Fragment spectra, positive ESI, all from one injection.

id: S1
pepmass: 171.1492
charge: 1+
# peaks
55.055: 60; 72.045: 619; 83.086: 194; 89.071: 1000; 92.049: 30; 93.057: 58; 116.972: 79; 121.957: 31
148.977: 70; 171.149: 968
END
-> Tentatively 3-Cyclohexyl-1,1-dimethylurea, CN(C)C(=O)NC1CCCCC1 (C9H18N2O, [M+H]+). It comes off at 6.7 min.
Annotated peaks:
  171.149 C9H19N2O+ (precursor)
  89.071 C3H9N2O+ loss of C6H10
  83.086 C6H11+ loss of C3H8N2O
  72.045 C3H6NO+ loss of C6H13N
  55.055 C4H7+ loss of C5H12N2O
Candidates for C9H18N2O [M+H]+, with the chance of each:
  3-Cyclohexyl-1,1-dimethylurea, CN(C)C(=O)NC1CCCCC1, p=58%
  other, p=42%

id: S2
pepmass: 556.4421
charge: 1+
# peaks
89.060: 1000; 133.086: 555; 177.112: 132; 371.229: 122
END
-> [M+NH4]+ of C28H58O9; probably Octaethylene glycol monododecyl ether, CCCCCCCCCCCCOCCOCCOCCOCCOCCOCCOCCOCCO or a near isomer. Class: Organooxygen compounds. It comes off at 6.8 min.
Annotated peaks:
  371.229 C16H35O9+ loss of C12H27N
  177.112 C8H17O4+
  133.086 C6H13O3+
  89.060 C4H9O2+
Candidates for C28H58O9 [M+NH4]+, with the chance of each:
  Octaethylene glycol monododecyl ether, CCCCCCCCCCCCOCCOCCOCCOCCOCCOCCOCCOCCO, p=74%
  other, p=26%

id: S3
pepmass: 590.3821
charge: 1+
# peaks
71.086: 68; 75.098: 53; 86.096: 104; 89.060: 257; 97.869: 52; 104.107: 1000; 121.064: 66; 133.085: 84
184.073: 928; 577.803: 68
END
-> C30H57NO8P+; most likely C30H56NO8P as [M+H]+. No structure assigned. Class: Glycerophospholipids. It comes off at 6.7 min.
Annotated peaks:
  184.073 C5H15NO4P+
  121.064 C8H9O+
  104.107 C5H14NO+
  86.096 C5H12N+
  71.086 C5H11+

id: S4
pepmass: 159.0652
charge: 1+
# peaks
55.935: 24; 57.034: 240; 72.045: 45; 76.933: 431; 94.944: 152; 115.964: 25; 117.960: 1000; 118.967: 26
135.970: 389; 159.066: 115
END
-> Reads as inorganic or metal-containing ion. It comes off at 6.4 min.

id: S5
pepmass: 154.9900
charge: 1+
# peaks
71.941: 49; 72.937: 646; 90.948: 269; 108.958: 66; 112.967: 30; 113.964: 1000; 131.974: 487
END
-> Reads as inorganic or metal-containing ion. It comes off at 6.4 min.

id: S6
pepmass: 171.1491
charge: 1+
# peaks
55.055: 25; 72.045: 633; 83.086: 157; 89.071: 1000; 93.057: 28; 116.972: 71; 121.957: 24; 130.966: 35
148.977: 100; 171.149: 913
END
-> Tentatively 3-Cyclohexyl-1,1-dimethylurea, CN(C)C(=O)NC1CCCCC1 (C9H18N2O, [M+H]+). It comes off at 6.2 min.
Annotated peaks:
  171.149 C9H19N2O+ (precursor)
  89.071 C3H9N2O+ loss of C6H10
  83.086 C6H11+ loss of C3H8N2O
  72.045 C3H6NO+ loss of C6H13N
Candidates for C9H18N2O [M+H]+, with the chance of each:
  3-Cyclohexyl-1,1-dimethylurea, CN(C)C(=O)NC1CCCCC1, p=58%
  other, p=42%

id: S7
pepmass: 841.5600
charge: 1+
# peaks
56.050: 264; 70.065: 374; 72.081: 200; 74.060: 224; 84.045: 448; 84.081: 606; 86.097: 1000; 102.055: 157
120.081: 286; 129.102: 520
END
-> Small ions: 129.102 C6H13N2O+, 120.081 C8H10N+, 102.055 C4H8NO2+, 86.097 C5H12N+, 84.081 C5H10N+, 84.045 C4H6NO+, 74.060 C3H8NO+, 72.081 C4H10N+, 70.065 C4H8N+, 56.050 C3H6N+. It comes off at 6.4 min.

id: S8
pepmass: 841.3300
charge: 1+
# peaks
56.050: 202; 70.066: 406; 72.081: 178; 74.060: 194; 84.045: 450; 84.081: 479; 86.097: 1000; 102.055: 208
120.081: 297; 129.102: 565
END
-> Small ions: 129.102 C6H13N2O+, 120.081 C8H10N+, 102.055 C4H8NO2+, 86.097 C5H12N+, 84.081 C5H10N+, 84.045 C4H6NO+, 74.060 C3H8NO+, 72.081 C4H10N+, 70.066 C4H8N+, 56.050 C3H6N+. It comes off at 6.5 min.

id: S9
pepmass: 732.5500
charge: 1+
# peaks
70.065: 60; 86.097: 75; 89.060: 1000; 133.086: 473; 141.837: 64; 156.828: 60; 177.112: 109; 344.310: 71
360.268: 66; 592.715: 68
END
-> Tentatively CCCCCCCCCCCCOCCOCCOCCOCCOCCOCCOCCOCCOCCOCCOCCOCCO or a related isomer (C36H74O13, [M+NH4]+). Class: Organooxygen compounds. It comes off at 6.8 min.
Annotated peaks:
  360.268 C26H34N+
  177.112 C8H17O4+
  133.086 C6H13O3+
  89.060 C4H9O2+
Candidates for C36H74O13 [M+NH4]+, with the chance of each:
  CCCCCCCCCCCCOCCOCCOCCOCCOCCOCCOCCOCCOCCOCCOCCOCCO, p=55%
  CCCCCCCCCCCCC(O)COCCOCCOCCOCCOCCOCCOCCOCCOCCOCCOCCO, p=3%
  other, p=42%

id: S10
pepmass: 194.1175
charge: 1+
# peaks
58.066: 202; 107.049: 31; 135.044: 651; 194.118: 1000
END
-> Tentatively (4-carboxyphenyl)methyl-trimethylazanium, C[N+](C)(C)Cc1ccc(C(=O)O)cc1 (C11H16NO2, [M]+). It comes off at 6.9 min.
Annotated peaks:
  194.118 C11H16NO2+ (precursor)
  135.044 C8H7O2+ loss of C3H9N
  107.049 C7H7O+ loss of C4H9NO
  58.066 C3H8N+ loss of C8H8O2
Candidates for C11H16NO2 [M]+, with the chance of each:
  (4-carboxyphenyl)methyl-trimethylazanium, C[N+](C)(C)Cc1ccc(C(=O)O)cc1, p=58%
  (3-carboxyphenyl)methyl-trimethylazanium, C[N+](C)(C)Cc1cccc(C(=O)O)c1, p=6%
  other, p=36%

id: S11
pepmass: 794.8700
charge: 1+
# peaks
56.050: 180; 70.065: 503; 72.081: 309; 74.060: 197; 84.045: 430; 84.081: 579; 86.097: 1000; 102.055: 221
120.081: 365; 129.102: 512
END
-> Small ions: 129.102 C6H13N2O+, 120.081 C8H10N+, 102.055 C4H8NO2+, 86.097 C5H12N+, 84.081 C5H10N+, 84.045 C4H6NO+, 74.060 C3H8NO+, 72.081 C4H10N+, 70.065 C4H8N+, 56.050 C3H6N+. It comes off at 6.4 min.

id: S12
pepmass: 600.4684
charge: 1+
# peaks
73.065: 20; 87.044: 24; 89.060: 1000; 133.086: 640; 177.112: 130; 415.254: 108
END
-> [M+NH4]+ of C30H62O10; probably Polidocanol, CCCCCCCCCCCCOCCOCCOCCOCCOCCOCCOCCOCCOCCO or a near isomer. Class: Organooxygen compounds. It comes off at 6.8 min.
Annotated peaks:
  415.254 C18H39O10+ loss of C12H27N
  177.112 C8H17O4+
  133.086 C6H13O3+
  89.060 C4H9O2+
Candidates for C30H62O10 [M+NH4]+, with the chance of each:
  Polidocanol, CCCCCCCCCCCCOCCOCCOCCOCCOCCOCCOCCOCCOCCO, p=87%
  other, p=13%

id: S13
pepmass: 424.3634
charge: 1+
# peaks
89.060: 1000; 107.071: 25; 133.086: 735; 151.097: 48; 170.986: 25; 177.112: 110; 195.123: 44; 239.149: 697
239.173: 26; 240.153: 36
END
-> [M+NH4]+ of C22H46O6; probably Laureth-5, CCCCCCCCCCCCOCCOCCOCCOCCOCCO or a near isomer. Class: Organooxygen compounds. It comes off at 6.8 min.
Annotated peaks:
  239.149 C10H23O6+ loss of C12H27N
  195.123 C8H19O5+
  151.097 C6H15O4+
Candidates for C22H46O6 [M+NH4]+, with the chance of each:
  Laureth-5, CCCCCCCCCCCCOCCOCCOCCOCCOCCO, p=49%
  CCCCCCCCCCC(C)OCCOCCOCCOCCOCCO, p=17%
  CCCCCCCCCC(CC)OCCOCCOCCOCCOCCO, p=9%
  CCCCCCCC(CCCC)OCCOCCOCCOCCOCCO, p=4%
  other, p=21%

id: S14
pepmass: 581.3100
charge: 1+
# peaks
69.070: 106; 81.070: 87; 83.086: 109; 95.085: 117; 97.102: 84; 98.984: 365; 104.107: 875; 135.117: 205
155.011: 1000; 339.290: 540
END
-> Tentatively the lipid LPI 18:1 (C27H51O12P, [M+H-H2O]+). It comes off at 6.3 min.
Annotated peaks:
  339.290 C21H39O3+
  155.011 C3H8O5P+
  135.117 C10H15+
  98.984 H4O4P+
  97.102 C7H13+
  95.085 C7H11+
  83.086 C6H11+
  81.070 C6H9+
  69.070 C5H9+

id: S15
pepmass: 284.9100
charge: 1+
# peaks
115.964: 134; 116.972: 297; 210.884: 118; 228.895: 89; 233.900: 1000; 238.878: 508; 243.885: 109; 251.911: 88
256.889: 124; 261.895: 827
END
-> Reads as inorganic or metal-containing ion. It comes off at 7.1 min.

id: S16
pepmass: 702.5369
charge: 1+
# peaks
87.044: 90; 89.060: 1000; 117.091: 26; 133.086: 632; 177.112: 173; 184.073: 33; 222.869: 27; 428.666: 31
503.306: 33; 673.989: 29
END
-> C35H76NO12+; most likely C35H72O12 as [M+NH4]+. No structure assigned. Class: Organooxygen compounds. It comes off at 7.1 min.
Annotated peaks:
  177.112 C8H17O4+
  133.086 C6H13O3+
  89.060 C4H9O2+
  87.044 C4H7O2+
Candidates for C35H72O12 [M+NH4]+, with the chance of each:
  CCCCCCCCCCCCCOCCOCCOCCOCCOCCOCCOCCOCCOCCOCCOCCO, p=46%
  CC(C)CCCCCCCCCCOCCOCCOCCOCCOCCOCCOCCOCCOCCOCCOCCO, p=4%
  other, p=50%

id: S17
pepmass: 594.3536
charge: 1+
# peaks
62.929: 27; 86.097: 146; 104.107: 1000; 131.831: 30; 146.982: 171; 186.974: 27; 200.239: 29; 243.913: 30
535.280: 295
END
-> Tentatively the lipid LPC 22:4 (C30H54NO7P, [M+Na]+). It comes off at 6.5 min.
Annotated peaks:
  535.280 C27H45NaO7P+ loss of C3H9N
  146.982 C2H5NaO4P+
  104.107 C5H14NO+
  86.097 C5H12N+

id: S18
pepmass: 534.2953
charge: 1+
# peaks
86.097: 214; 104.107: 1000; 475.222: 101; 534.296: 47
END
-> Likely the lipid LPC 16:0 (C24H50NO7P, [M+K]+). It comes off at 6.3 min.
Annotated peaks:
  534.296 C24H50KNO7P+ (precursor)
  475.222 C21H41KO7P+ loss of C3H9N
  104.107 C5H14NO+
  86.097 C5H12N+

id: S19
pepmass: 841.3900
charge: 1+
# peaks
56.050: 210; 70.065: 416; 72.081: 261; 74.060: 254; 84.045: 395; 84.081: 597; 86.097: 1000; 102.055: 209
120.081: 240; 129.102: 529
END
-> Small ions: 129.102 C6H13N2O+, 120.081 C8H10N+, 102.055 C4H8NO2+, 86.097 C5H12N+, 84.081 C5H10N+, 84.045 C4H6NO+, 74.060 C3H8NO+, 72.081 C4H10N+, 70.065 C4H8N+, 56.050 C3H6N+. It comes off at 6.5 min.

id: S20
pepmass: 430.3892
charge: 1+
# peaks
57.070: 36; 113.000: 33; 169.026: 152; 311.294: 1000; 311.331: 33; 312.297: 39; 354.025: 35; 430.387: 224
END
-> Best ion formula, uncertain: C25H52NO4+. It comes off at 6.9 min.
Annotated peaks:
  430.387 C25H52NO4+ (precursor)
  311.294 C20H39O2+ loss of C5H13NO2
Candidates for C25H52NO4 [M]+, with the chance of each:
  bis(2-hydroxyethyl)-methyl-(2-octadecanoyloxyethyl)azanium, CCCCCCCCCCCCCCCCCC(=O)OCC[N+](C)(CCO)CCO, p=45%
  other, p=55%

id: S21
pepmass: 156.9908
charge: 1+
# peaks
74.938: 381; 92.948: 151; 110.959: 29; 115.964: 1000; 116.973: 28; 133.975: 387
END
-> Reads as inorganic or metal-containing ion. It comes off at 7.0 min.

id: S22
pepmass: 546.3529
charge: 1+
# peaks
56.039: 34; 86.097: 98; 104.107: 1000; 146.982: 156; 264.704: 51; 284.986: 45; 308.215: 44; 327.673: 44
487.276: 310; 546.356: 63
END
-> Tentatively the lipid LPC 18:0 (C26H54NO7P, [M+Na]+). It comes off at 7.0 min.
Annotated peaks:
  546.356 C26H54NNaO7P+ (precursor)
  146.982 C2H5NaO4P+
  104.107 C5H14NO+
  86.097 C5H12N+

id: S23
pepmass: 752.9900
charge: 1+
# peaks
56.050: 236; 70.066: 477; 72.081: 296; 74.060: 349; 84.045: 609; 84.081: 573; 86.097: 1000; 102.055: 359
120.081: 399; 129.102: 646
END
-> Small ions: 129.102 C6H13N2O+, 120.081 C8H10N+, 102.055 C4H8NO2+, 86.097 C5H12N+, 84.081 C5H10N+, 84.045 C4H6NO+, 74.060 C3H8NO+, 72.081 C4H10N+, 70.066 C4H8N+, 56.050 C3H6N+. It comes off at 6.3 min.

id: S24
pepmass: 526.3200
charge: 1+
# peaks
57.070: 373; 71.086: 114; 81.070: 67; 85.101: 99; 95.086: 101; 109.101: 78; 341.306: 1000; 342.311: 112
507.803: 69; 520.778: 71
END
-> Small ions: 109.101 C8H13+, 95.086 C7H11+, 85.101 C6H13+, 81.070 C6H9+, 71.086 C5H11+, 57.070 C4H9+. It comes off at 6.7 min.

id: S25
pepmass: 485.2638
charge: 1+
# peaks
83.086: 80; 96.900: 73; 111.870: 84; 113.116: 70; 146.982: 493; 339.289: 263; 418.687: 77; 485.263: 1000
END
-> Best ion formula, uncertain: C23H43NaO7P+. This ion alone may not settle the call. It comes off at 6.5 min.
Annotated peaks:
  485.263 C23H43NaO7P+ (precursor)
  339.289 C21H39O3+ loss of C2H4NaO4P
  146.982 C2H5NaO4P+
  83.086 C6H11+

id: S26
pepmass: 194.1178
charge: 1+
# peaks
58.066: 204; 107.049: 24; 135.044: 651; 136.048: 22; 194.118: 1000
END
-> Tentatively (4-carboxyphenyl)methyl-trimethylazanium, C[N+](C)(C)Cc1ccc(C(=O)O)cc1 (C11H16NO2, [M]+). It comes off at 6.4 min.
Annotated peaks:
  194.118 C11H16NO2+ (precursor)
  135.044 C8H7O2+ loss of C3H9N
  58.066 C3H8N+ loss of C8H8O2
Candidates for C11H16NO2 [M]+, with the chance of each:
  (4-carboxyphenyl)methyl-trimethylazanium, C[N+](C)(C)Cc1ccc(C(=O)O)cc1, p=58%
  (3-carboxyphenyl)methyl-trimethylazanium, C[N+](C)(C)Cc1cccc(C(=O)O)c1, p=6%
  other, p=36%

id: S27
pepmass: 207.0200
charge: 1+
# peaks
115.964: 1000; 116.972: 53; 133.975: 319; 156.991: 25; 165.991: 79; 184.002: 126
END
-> Reads as inorganic or metal-containing ion. A better scan would help confirm this. It comes off at 7.0 min.

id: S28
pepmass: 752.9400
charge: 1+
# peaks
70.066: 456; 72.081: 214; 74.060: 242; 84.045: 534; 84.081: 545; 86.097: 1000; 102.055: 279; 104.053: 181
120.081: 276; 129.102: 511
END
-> Small ions: 129.102 C6H13N2O+, 120.081 C8H10N+, 102.055 C4H8NO2+, 86.097 C5H12N+, 84.081 C5H10N+, 84.045 C4H6NO+, 74.060 C3H8NO+, 72.081 C4H10N+, 70.066 C4H8N+. It comes off at 6.3 min.

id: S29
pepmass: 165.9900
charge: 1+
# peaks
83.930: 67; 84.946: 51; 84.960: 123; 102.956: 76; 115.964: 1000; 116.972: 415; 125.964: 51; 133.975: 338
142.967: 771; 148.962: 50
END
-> Reads as inorganic or metal-containing ion. It comes off at 6.6 min.

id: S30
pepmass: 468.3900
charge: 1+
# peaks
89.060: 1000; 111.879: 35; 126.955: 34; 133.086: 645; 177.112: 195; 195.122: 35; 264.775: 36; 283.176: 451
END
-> C24H54NO7+; most likely C24H50O7 as [M+NH4]+. No structure assigned. Class: Organooxygen compounds. It comes off at 6.8 min.
Annotated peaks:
  283.176 C12H27O7+ loss of C12H27N
Candidates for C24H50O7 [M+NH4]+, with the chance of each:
  Hexaethylene glycol monododecyl ether, CCCCCCCCCCCCOCCOCCOCCOCCOCCOCCO, p=15%
  CCCCCCCCCCC(C)OCCOCCOCCOCCOCCOCCO (in silico), p=5%
  CCCCCCCC(CCCC)OCCOCCOCCOCCOCCOCCO, p=4%
  other, p=76%

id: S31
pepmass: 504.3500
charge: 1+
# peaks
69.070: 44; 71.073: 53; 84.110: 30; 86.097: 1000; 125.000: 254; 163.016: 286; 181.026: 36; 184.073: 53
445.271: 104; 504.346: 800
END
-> Candidate ion formulas, none certain: C24H51NNaO8+ (score 0.17, explains 78%). Small ions: 86.097 C5H12N+. It comes off at 6.4 min.

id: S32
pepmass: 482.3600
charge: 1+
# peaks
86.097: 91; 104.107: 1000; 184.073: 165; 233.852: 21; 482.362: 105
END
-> Likely the lipid LPC O-16:0 (C24H52NO6P, [M+H]+). It comes off at 6.5 min.
Annotated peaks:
  482.362 C24H53NO6P+ (precursor)
  184.073 C5H15NO4P+
  104.107 C5H14NO+
  86.097 C5H12N+

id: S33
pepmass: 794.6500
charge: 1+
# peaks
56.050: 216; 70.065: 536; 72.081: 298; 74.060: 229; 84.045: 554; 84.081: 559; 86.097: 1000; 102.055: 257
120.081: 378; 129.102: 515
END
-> Small ions: 129.102 C6H13N2O+, 120.081 C8H10N+, 102.055 C4H8NO2+, 86.097 C5H12N+, 84.081 C5H10N+, 84.045 C4H6NO+, 74.060 C3H8NO+, 72.081 C4H10N+, 70.065 C4H8N+, 56.050 C3H6N+. It comes off at 6.3 min.

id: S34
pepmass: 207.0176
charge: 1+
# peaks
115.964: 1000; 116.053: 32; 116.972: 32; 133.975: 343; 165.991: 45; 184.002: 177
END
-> Reads as inorganic or metal-containing ion. It comes off at 6.5 min.

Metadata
Source: Mus musculus
Acquired on: Q Exactive
Study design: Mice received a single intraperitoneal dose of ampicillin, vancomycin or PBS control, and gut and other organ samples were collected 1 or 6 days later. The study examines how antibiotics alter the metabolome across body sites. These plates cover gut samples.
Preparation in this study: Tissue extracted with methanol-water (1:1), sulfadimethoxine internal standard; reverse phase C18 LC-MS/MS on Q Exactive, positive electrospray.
Extract: methanol-water (1:1)
Method: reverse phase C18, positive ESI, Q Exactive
Material: liver
Title: ABX 3D Mouse Plates 1-16
MassIVE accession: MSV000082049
